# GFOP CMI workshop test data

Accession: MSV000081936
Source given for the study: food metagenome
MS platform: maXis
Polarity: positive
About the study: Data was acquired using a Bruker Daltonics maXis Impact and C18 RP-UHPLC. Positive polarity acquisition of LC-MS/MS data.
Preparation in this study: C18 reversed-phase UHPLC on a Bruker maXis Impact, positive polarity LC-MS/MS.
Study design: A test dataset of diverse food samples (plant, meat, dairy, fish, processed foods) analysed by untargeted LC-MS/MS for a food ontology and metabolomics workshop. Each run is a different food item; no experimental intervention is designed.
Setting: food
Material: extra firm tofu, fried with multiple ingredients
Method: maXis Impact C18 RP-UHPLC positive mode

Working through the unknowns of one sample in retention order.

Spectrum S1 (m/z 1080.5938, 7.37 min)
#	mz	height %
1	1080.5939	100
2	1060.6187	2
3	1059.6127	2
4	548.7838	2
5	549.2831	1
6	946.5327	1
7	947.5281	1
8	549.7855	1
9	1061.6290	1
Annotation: Tentative composition C56H83N9NaO9S+. Another ion of the same compound would help confirm this.

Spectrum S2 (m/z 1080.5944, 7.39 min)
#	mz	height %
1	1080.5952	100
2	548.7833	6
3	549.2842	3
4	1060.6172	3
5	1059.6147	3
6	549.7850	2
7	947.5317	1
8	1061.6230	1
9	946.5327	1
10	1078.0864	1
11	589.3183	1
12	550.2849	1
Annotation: Tentative composition C56H83N9NaO9S+. Another ion of the same compound would help confirm this.

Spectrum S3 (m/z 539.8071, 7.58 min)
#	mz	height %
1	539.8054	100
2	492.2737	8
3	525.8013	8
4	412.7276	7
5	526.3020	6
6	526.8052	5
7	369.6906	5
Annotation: Likely inorganic or metal-containing ion. Confidence 0.65.

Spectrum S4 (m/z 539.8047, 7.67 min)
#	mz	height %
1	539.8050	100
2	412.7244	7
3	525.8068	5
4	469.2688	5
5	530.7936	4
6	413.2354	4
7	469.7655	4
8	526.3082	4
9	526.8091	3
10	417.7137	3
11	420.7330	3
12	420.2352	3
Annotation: Likely inorganic or metal-containing ion. Confidence 0.65.

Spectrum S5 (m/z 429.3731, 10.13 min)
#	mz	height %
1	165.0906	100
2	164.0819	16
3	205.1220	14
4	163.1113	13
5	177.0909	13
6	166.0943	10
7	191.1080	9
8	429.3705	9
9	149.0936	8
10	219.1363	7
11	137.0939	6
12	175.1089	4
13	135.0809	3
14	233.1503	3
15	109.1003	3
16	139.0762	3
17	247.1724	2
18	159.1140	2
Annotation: Tentative composition C29H49O2+. This scan alone may not settle the call. Confidence 0.86.
Structure candidates for C29H48O2 [M+H]+, most likely first: Cc1c(C)c2c(c(C)c1O)CCC(C)(C=CCC(C)CCCC(C)CCCC(C)C)O2 (0.21); other (0.79)
Fragment ions: 163.1113 C11H15O+; 164.0819 C10H12O2+•; 165.0906 C10H13O2+; 177.0909 C11H13O2+; 205.1220 C13H17O2+; 429.3705 precursor

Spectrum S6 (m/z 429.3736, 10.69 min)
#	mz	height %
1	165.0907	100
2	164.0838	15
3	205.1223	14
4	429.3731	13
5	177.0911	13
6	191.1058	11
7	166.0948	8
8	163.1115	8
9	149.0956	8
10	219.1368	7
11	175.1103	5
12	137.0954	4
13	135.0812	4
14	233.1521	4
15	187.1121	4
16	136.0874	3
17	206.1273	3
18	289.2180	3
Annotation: C29H49O2+; most likely C29H48O2 as [M+H]+. No structure assigned. Class: Prenol lipids. Confidence 0.74.
Structure candidates for C29H48O2 [M+H]+, most likely first: C=C(C)CCCC(C)CCCC(C)CCCC1(C)CCc2c(C)c(O)c(C)c(C)c2O1 (0.30); C=C(C)C(CCC(C)CCCC(C)C)CCC1(C)CCc2c(C)c(O)c(C)c(C)c2O1 (0.03); other (0.67)
Fragment ions: 137.0954 C9H13O+; 149.0956 C10H13O+; 163.1115 C11H15O+; 164.0838 C10H12O2+•; 165.0907 C10H13O2+; 177.0911 C11H13O2+; 191.1058 C12H15O2+; 205.1223 C13H17O2+; 219.1368 C14H19O2+; 429.3731 precursor

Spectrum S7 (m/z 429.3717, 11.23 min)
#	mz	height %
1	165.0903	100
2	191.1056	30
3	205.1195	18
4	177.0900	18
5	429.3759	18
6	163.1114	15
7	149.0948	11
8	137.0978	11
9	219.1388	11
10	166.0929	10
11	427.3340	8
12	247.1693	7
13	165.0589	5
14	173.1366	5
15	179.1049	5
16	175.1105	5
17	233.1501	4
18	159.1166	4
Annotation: The ion is C29H49O2+. Class: Prenol lipids. This scan alone may not settle the call. Confidence 0.94.
Structure candidates for C29H48O2 [M+H]+, most likely first: C=C(C)CCCC(C)CCCC(C)CCCC1(C)CCc2c(C)c(O)c(C)c(C)c2O1 (0.30); C=C(C)C(CCC(C)CCCC(C)C)CCC1(C)CCc2c(C)c(O)c(C)c(C)c2O1 (0.03); other (0.67)
Fragment ions: 149.0948 C10H13O+; 159.1166 C12H15+; 163.1114 C11H15O+; 165.0903 C10H13O2+; 175.1105 C12H15O+; 177.0900 C11H13O2+; 191.1056 C12H15O2+; 247.1693 C16H23O2+; 429.3759 precursor

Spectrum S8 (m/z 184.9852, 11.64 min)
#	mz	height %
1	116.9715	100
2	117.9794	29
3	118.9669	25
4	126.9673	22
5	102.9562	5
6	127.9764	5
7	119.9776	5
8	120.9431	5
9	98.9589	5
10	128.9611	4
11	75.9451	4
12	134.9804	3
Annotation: Likely inorganic or metal-containing ion. Confidence 0.80.

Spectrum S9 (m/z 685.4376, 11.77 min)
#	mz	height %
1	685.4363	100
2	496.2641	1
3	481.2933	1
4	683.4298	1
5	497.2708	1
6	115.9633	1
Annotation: Tentative composition C42H63NaO4P+. Another ion of the same compound would help confirm this.

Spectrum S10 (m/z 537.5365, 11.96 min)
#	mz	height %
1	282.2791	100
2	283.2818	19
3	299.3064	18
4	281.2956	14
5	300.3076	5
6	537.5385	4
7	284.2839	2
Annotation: [M+H]+ of C34H68N2O2; a weak lead is N-[2-(hexadecanoylamino)ethyl]hexadecanamide, CCCCCCCCCCCCCCCC(=O)NCCNC(=O)CCCCCCCCCCCCCCC or something close to it. Class: Fatty Acyls. Confidence 0.68.
Structure candidates for C34H68N2O2 [M+H]+, most likely first: N-[2-(hexadecanoylamino)ethyl]hexadecanamide, CCCCCCCCCCCCCCCC(=O)NCCNC(=O)CCCCCCCCCCCCCCC (0.68); other (0.32)
Fragment ions: 281.2956 C18H37N2+; 282.2791 C18H36NO+; 537.5385 precursor

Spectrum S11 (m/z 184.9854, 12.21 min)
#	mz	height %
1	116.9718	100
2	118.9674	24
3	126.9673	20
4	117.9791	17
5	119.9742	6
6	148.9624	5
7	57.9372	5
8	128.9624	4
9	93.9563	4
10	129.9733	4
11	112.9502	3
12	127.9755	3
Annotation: Likely inorganic or metal-containing ion. Confidence 0.80.

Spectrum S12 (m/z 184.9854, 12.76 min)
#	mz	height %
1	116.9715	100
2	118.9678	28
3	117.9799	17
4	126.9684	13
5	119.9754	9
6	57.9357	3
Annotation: Likely inorganic or metal-containing ion. Confidence 0.80.

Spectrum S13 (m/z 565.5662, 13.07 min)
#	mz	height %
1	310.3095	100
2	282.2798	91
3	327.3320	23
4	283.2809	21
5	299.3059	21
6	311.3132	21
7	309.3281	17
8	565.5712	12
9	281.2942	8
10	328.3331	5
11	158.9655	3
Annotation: Likely N-[2-(hexadecanoylamino)ethyl]octadecanamide, CCCCCCCCCCCCCCCCCC(=O)NCCNC(=O)CCCCCCCCCCCCCCC or a close isomer (C36H72N2O2, [M+H]+).

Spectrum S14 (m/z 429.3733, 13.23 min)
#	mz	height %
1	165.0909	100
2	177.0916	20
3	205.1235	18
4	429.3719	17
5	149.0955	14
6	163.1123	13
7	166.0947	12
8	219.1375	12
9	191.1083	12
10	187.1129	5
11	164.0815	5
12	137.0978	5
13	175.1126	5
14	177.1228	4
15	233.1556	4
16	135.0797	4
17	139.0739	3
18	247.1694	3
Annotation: The ion is C29H49O2+. Class: Prenol lipids. This scan alone may not settle the call. Confidence 0.94.
Structure candidates for C29H48O2 [M+H]+, most likely first: C=C(C)CCCC(C)CCCC(C)CCCC1(C)CCc2c(C)c(O)c(C)c(C)c2O1 (0.30); C=C(C)C(CCC(C)CCCC(C)C)CCC1(C)CCc2c(C)c(O)c(C)c(C)c2O1 (0.03); other (0.67)
Fragment ions: 149.0955 C10H13O+; 163.1123 C11H15O+; 165.0909 C10H13O2+; 219.1375 C14H19O2+; 429.3719 precursor

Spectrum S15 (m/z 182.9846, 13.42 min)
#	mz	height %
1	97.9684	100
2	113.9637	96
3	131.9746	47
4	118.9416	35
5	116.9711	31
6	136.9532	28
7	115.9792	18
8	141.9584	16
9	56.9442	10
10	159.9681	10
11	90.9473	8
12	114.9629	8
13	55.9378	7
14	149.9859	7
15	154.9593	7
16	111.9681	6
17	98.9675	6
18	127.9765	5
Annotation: Likely inorganic or metal-containing ion. Confidence 0.80.

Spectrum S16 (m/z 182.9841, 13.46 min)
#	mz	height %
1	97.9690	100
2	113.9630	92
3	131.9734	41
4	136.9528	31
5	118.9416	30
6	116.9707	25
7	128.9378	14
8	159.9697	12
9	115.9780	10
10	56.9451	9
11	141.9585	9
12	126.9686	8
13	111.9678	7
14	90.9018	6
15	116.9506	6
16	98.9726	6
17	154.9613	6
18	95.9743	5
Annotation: Likely inorganic or metal-containing ion. Confidence 0.80.
